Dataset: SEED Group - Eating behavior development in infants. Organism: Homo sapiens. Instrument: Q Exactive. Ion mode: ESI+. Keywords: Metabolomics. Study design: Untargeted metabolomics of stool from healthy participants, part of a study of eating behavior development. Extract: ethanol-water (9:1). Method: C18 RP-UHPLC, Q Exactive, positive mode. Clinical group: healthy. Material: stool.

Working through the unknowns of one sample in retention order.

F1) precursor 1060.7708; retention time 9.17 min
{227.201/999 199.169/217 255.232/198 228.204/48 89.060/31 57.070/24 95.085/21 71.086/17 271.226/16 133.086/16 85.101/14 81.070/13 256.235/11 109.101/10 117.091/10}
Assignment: Ion C54H110NO18+, likely [M+NH4]+ of C54H106O18; structure open. Confidence 0.75.
Structure candidates for C54H106O18 [M+NH4]+, most likely first: 0.12 CCCCCCCCCCCC(=O)OCCOCCOCCOCCOCCOCCOCCOCCOCCOCCOCCOCCOCCOCCOCCOC(=O)CCCCCCCCCCC (in silico); 0.05 CCCCCCCCCCCCCC(=O)OCCOCCOCCOCCOCCOCCOCCOCCOCCOCCOCCOCCOCCOCCOCCOC(=O)CCCCCCCCC (in silico); 0.83 none of these

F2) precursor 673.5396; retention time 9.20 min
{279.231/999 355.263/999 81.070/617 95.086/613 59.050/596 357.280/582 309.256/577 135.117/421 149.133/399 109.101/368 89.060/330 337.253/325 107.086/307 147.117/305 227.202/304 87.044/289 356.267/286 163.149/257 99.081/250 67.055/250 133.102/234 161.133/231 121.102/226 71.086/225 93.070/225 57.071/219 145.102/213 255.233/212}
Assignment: Best ion formula, uncertain: C42H73O6+. This scan alone may not settle the call. Confidence 0.81.

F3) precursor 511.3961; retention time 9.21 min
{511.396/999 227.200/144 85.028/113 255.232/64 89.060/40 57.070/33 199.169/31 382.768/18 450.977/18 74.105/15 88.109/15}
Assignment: Ion C28H56NaO6+, likely [M+Na]+ of C28H56O6; structure open. Another ion of the same compound would help confirm this. Confidence 0.78.
